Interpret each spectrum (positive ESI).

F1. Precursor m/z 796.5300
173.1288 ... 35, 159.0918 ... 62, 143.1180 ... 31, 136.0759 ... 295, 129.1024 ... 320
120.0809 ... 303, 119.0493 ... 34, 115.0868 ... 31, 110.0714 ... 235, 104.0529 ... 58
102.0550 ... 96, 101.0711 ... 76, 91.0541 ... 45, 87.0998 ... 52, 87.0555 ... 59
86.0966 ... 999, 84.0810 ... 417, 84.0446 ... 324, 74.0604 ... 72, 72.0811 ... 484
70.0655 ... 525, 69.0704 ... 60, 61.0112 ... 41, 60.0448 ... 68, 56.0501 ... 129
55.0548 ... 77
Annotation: Small ions: 159.0918 C10H11N2+, 136.0759 C8H10NO+, 129.1024 C6H13N2O+, 120.0809 C8H10N+, 110.0714 C5H8N3+, 102.0550 C4H8NO2+, 101.0711 C4H9N2O+, 87.0555 C3H7N2O+, 86.0966 C5H12N+, 84.0810 C5H10N+, 84.0446 C4H6NO+, 74.0604 C3H8NO+, 72.0811 C4H10N+, 70.0655 C4H8N+, 69.0704 C5H9+, 60.0448 C2H6NO+, 56.0501 C3H6N+, 55.0548 C4H7+. Formula: undetermined. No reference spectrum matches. RT 4.6 min.

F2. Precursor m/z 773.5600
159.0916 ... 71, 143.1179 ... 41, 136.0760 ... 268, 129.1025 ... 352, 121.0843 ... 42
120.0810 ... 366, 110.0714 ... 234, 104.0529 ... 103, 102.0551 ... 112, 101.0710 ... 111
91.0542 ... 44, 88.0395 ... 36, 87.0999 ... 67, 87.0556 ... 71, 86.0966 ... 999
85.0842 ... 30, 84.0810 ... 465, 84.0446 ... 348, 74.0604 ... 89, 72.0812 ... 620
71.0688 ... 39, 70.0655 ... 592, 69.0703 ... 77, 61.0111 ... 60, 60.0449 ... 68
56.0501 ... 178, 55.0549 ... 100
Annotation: Small ions: 159.0916 C10H11N2+, 136.0760 C8H10NO+, 129.1025 C6H13N2O+, 120.0810 C8H10N+, 110.0714 C5H8N3+, 102.0551 C4H8NO2+, 101.0710 C4H9N2O+, 87.0556 C3H7N2O+, 86.0966 C5H12N+, 84.0810 C5H10N+, 84.0446 C4H6NO+, 74.0604 C3H8NO+, 72.0812 C4H10N+, 70.0655 C4H8N+, 69.0703 C5H9+, 60.0449 C2H6NO+, 56.0501 C3H6N+, 55.0549 C4H7+. Formula: undetermined. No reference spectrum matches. RT 4.7 min.

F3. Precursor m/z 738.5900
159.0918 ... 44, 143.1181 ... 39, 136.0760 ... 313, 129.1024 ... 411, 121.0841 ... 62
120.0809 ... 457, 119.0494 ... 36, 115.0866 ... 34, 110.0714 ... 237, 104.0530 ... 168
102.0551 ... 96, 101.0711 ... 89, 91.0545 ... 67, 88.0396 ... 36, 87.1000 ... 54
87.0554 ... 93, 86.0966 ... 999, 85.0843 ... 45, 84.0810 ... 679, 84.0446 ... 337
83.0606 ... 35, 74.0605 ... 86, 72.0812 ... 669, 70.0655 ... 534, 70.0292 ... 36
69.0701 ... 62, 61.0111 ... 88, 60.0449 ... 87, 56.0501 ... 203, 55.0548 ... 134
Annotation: Small ions: 136.0760 C8H10NO+, 129.1024 C6H13N2O+, 120.0809 C8H10N+, 110.0714 C5H8N3+, 102.0551 C4H8NO2+, 101.0711 C4H9N2O+, 91.0545 C7H7+, 87.0554 C3H7N2O+, 86.0966 C5H12N+, 84.0810 C5H10N+, 84.0446 C4H6NO+, 74.0605 C3H8NO+, 72.0812 C4H10N+, 70.0655 C4H8N+, 69.0701 C5H9+, 60.0449 C2H6NO+, 56.0501 C3H6N+, 55.0548 C4H7+. Candidate ion formulas, none certain: C44H76N5O4+ (93% of fragment height). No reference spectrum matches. RT 4.8 min.

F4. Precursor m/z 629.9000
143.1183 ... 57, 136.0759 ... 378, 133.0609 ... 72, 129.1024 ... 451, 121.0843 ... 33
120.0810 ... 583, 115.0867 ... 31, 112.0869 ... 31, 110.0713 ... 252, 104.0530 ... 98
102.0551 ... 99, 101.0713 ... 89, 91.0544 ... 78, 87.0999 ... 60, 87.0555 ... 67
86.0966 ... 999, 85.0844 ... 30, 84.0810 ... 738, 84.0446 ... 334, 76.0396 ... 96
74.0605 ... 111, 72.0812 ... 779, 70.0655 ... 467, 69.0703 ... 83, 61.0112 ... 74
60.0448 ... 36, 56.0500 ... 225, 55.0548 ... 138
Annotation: Small ions: 143.1183 C7H15N2O+, 136.0759 C8H10NO+, 129.1024 C6H13N2O+, 120.0810 C8H10N+, 110.0713 C5H8N3+, 102.0551 C4H8NO2+, 101.0713 C4H9N2O+, 91.0544 C7H7+, 87.0555 C3H7N2O+, 86.0966 C5H12N+, 84.0810 C5H10N+, 84.0446 C4H6NO+, 76.0396 C2H6NO2+, 74.0605 C3H8NO+, 72.0812 C4H10N+, 70.0655 C4H8N+, 69.0703 C5H9+, 56.0500 C3H6N+, 55.0548 C4H7+. Formula: undetermined. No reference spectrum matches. RT 4.8 min.

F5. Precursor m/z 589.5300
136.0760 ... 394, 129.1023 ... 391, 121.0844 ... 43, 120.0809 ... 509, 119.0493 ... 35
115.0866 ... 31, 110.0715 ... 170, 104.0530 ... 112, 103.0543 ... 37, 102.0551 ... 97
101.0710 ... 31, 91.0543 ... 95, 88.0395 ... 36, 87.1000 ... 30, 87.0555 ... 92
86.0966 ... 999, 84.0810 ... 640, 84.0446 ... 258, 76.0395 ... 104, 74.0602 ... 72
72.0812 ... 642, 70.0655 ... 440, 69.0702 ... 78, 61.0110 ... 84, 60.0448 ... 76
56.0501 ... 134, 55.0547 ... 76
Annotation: Candidate ion formulas, none certain: C37H69N2O3+ (89% of fragment height). Top candidate: [M+H]+ of C37H68N2O3. If C37H69N2O3+: fragments: 136.0760 C8H10NO+, 129.1023 C6H13N2O+, 120.0809 C8H10N+, 102.0551 C4H8NO2+, 91.0543 C7H7+, 87.0555 C3H7N2O+, 86.0966 C5H12N+, 84.0810 C5H10N+, 84.0446 C4H6NO+, 76.0395 C2H6NO2+, 74.0602 C3H8NO+, 72.0812 C4H10N+, 70.0655 C4H8N+, 69.0702 C5H9+, 60.0448 C2H6NO+, 56.0501 C3H6N+, 55.0547 C4H7+. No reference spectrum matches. RT 4.8 min.

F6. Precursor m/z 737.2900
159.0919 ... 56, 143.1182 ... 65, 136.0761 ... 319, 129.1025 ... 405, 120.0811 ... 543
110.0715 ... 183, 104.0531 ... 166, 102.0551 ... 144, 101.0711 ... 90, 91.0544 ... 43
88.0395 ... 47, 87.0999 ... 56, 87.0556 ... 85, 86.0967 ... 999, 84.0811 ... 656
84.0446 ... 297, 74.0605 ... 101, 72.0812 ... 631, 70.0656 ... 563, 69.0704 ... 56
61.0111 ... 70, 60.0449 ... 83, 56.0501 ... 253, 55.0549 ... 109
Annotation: Small ions: 159.0919 C10H11N2+, 143.1182 C7H15N2O+, 136.0761 C8H10NO+, 129.1025 C6H13N2O+, 120.0811 C8H10N+, 110.0715 C5H8N3+, 102.0551 C4H8NO2+, 101.0711 C4H9N2O+, 87.0556 C3H7N2O+, 86.0967 C5H12N+, 84.0811 C5H10N+, 84.0446 C4H6NO+, 74.0605 C3H8NO+, 72.0812 C4H10N+, 70.0656 C4H8N+, 69.0704 C5H9+, 60.0449 C2H6NO+, 56.0501 C3H6N+, 55.0549 C4H7+. Formula: undetermined. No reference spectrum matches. RT 5.2 min.

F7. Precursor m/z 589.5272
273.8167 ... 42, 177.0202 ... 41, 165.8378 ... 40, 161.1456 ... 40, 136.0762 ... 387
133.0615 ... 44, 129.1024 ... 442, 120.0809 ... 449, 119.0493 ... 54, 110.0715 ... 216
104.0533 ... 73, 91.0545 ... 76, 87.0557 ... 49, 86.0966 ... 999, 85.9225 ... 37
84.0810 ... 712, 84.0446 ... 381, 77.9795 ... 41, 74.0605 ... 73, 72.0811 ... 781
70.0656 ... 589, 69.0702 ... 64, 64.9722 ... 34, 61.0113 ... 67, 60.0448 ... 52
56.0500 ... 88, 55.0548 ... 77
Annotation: Small ions: 136.0762 C8H10NO+, 129.1024 C6H13N2O+, 120.0809 C8H10N+, 110.0715 C5H8N3+, 91.0545 C7H7+, 86.0966 C5H12N+, 84.0810 C5H10N+, 84.0446 C4H6NO+, 74.0605 C3H8NO+, 72.0811 C4H10N+, 70.0656 C4H8N+, 69.0702 C5H9+, 60.0448 C2H6NO+, 56.0500 C3H6N+, 55.0548 C4H7+. Formula: undetermined. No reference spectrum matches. RT 5.3 min.

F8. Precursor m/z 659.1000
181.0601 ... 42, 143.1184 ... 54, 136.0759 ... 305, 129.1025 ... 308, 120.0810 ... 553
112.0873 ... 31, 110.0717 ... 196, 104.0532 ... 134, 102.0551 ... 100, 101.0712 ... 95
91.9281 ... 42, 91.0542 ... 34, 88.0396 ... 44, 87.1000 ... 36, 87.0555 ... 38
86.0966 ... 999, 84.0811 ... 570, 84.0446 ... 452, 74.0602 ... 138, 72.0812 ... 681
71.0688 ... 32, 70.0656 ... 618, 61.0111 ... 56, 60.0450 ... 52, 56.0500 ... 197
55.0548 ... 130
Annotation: Small ions: 143.1184 C7H15N2O+, 136.0759 C8H10NO+, 129.1025 C6H13N2O+, 120.0810 C8H10N+, 110.0717 C5H8N3+, 102.0551 C4H8NO2+, 101.0712 C4H9N2O+, 86.0966 C5H12N+, 84.0811 C5H10N+, 84.0446 C4H6NO+, 74.0602 C3H8NO+, 72.0812 C4H10N+, 70.0656 C4H8N+, 60.0450 C2H6NO+, 56.0500 C3H6N+, 55.0548 C4H7+. Formula: undetermined. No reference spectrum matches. RT 5.4 min.

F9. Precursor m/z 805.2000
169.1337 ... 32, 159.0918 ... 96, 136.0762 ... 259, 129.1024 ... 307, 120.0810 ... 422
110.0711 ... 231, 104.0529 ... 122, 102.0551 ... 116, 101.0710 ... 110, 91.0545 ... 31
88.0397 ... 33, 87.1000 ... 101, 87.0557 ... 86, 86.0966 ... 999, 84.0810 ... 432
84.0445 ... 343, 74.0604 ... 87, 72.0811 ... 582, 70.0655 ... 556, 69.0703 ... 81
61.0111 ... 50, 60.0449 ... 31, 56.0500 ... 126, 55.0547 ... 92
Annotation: Small ions: 159.0918 C10H11N2+, 136.0762 C8H10NO+, 129.1024 C6H13N2O+, 120.0810 C8H10N+, 110.0711 C5H8N3+, 102.0551 C4H8NO2+, 101.0710 C4H9N2O+, 87.0557 C3H7N2O+, 86.0966 C5H12N+, 84.0810 C5H10N+, 84.0445 C4H6NO+, 74.0604 C3H8NO+, 72.0811 C4H10N+, 70.0655 C4H8N+, 69.0703 C5H9+, 56.0500 C3H6N+, 55.0547 C4H7+. Formula: undetermined. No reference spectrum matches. RT 5.4 min.

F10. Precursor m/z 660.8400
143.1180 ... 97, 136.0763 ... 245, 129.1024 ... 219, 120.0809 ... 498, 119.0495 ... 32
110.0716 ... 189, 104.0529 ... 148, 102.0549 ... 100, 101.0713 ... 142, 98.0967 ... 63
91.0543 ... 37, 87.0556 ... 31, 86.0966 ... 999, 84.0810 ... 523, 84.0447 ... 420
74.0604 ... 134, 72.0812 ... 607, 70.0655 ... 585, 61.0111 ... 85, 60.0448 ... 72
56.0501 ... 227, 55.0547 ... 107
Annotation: Small ions: 143.1180 C7H15N2O+, 136.0763 C8H10NO+, 129.1024 C6H13N2O+, 120.0809 C8H10N+, 110.0716 C5H8N3+, 102.0549 C4H8NO2+, 101.0713 C4H9N2O+, 98.0967 C6H12N+, 86.0966 C5H12N+, 84.0810 C5H10N+, 84.0447 C4H6NO+, 74.0604 C3H8NO+, 72.0812 C4H10N+, 70.0655 C4H8N+, 60.0448 C2H6NO+, 56.0501 C3H6N+, 55.0547 C4H7+. Formula: undetermined. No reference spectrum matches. RT 5.4 min.

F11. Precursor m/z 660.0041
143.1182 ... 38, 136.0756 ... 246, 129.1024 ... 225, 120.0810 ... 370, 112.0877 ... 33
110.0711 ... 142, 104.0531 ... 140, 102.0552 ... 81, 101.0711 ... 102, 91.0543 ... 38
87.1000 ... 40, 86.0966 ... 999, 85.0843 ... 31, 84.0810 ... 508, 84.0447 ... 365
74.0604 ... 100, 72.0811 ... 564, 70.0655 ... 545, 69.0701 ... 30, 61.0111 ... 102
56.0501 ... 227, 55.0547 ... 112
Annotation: Small ions: 136.0756 C8H10NO+, 129.1024 C6H13N2O+, 120.0810 C8H10N+, 110.0711 C5H8N3+, 102.0552 C4H8NO2+, 101.0711 C4H9N2O+, 86.0966 C5H12N+, 84.0810 C5H10N+, 84.0447 C4H6NO+, 74.0604 C3H8NO+, 72.0811 C4H10N+, 70.0655 C4H8N+, 56.0501 C3H6N+, 55.0547 C4H7+. Formula: undetermined. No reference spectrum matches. RT 5.5 min.

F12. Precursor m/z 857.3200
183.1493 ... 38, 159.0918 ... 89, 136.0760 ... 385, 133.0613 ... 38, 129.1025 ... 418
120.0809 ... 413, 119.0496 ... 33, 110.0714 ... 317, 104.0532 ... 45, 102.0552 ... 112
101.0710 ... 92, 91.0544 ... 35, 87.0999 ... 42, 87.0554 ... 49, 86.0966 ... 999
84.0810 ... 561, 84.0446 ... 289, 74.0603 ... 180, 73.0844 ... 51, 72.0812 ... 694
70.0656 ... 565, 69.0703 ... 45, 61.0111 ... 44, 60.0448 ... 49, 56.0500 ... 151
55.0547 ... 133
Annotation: Small ions: 159.0918 C10H11N2+, 136.0760 C8H10NO+, 129.1025 C6H13N2O+, 120.0809 C8H10N+, 110.0714 C5H8N3+, 102.0552 C4H8NO2+, 101.0710 C4H9N2O+, 86.0966 C5H12N+, 84.0810 C5H10N+, 84.0446 C4H6NO+, 74.0603 C3H8NO+, 72.0812 C4H10N+, 70.0656 C4H8N+, 56.0500 C3H6N+, 55.0547 C4H7+. Formula: undetermined. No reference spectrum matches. RT 5.7 min.

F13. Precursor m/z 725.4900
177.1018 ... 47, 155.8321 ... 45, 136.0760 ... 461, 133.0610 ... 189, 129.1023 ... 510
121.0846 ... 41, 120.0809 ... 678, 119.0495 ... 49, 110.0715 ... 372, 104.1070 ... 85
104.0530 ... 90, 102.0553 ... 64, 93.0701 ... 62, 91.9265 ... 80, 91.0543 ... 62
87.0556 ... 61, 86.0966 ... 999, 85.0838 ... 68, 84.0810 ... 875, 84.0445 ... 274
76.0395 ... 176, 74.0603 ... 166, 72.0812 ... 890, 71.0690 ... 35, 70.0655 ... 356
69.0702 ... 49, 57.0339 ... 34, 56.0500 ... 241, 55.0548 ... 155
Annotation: Small ions: 136.0760 C8H10NO+, 129.1023 C6H13N2O+, 120.0809 C8H10N+, 110.0715 C5H8N3+, 104.1070 C5H14NO+, 102.0553 C4H8NO2+, 93.0701 C7H9+, 91.0543 C7H7+, 87.0556 C3H7N2O+, 86.0966 C5H12N+, 84.0810 C5H10N+, 84.0445 C4H6NO+, 76.0395 C2H6NO2+, 74.0603 C3H8NO+, 72.0812 C4H10N+, 70.0655 C4H8N+, 56.0500 C3H6N+, 55.0548 C4H7+. Candidate ion formulas, none certain: C46H65N2O5+ (86% of fragment height). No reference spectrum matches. RT 6.1 min.

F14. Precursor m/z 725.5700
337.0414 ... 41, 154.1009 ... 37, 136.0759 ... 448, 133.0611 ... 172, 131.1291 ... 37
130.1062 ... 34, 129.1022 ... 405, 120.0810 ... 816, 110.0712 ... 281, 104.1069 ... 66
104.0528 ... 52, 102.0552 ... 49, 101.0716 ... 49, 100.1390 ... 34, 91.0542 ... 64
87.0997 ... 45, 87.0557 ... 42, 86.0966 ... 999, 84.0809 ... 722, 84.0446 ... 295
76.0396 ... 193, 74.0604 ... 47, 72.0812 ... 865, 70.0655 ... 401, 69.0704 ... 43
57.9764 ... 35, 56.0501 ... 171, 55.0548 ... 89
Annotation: Small ions: 136.0759 C8H10NO+, 129.1022 C6H13N2O+, 120.0810 C8H10N+, 110.0712 C5H8N3+, 104.1069 C5H14NO+, 91.0542 C7H7+, 86.0966 C5H12N+, 84.0809 C5H10N+, 84.0446 C4H6NO+, 76.0396 C2H6NO2+, 72.0812 C4H10N+, 70.0655 C4H8N+, 56.0501 C3H6N+, 55.0548 C4H7+. Candidate ion formulas, none certain: C41H77N2O8+ (90% of fragment height). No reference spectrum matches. RT 6.1 min.

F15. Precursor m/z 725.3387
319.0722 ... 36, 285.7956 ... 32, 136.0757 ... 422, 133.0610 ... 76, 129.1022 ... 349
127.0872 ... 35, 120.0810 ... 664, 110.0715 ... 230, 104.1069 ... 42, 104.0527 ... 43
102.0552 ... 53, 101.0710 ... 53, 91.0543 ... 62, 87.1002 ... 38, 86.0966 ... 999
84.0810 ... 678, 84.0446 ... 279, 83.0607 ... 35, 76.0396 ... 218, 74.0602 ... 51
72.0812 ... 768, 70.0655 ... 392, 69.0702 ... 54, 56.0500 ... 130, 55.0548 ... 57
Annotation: Small ions: 136.0757 C8H10NO+, 129.1022 C6H13N2O+, 120.0810 C8H10N+, 110.0715 C5H8N3+, 102.0552 C4H8NO2+, 101.0710 C4H9N2O+, 91.0543 C7H7+, 86.0966 C5H12N+, 84.0810 C5H10N+, 84.0446 C4H6NO+, 76.0396 C2H6NO2+, 74.0602 C3H8NO+, 72.0812 C4H10N+, 70.0655 C4H8N+, 69.0702 C5H9+, 56.0500 C3H6N+, 55.0548 C4H7+. Formula: undetermined. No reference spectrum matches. RT 6.1 min.

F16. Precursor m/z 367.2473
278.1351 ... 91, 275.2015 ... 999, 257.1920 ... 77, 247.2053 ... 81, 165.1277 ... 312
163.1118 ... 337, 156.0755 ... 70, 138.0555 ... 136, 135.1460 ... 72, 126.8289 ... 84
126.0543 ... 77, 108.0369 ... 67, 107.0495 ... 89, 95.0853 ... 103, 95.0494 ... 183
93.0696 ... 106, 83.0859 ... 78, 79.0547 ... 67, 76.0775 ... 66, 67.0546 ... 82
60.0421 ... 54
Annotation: Small ions: 165.1277 C11H17O+, 163.1118 C11H15O+, 138.0555 C7H8NO2+, 107.0495 C7H7O+, 95.0853 C7H11+, 95.0494 C6H7O+, 93.0696 C7H9+, 83.0859 C6H11+, 79.0547 C6H7+, 67.0546 C5H7+. Candidate ion formulas, none certain: C21H35O5+ (64% of fragment height). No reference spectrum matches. RT 6.8 min.

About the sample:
Source: Mus musculus
Acquired on: Q Exactive
Study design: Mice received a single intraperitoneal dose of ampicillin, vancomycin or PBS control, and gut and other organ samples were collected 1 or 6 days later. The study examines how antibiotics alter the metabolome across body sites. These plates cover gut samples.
Extract: methanol-water (1:1)
Method: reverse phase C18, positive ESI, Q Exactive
Dataset: ABX 3D Mouse Plates 1-16
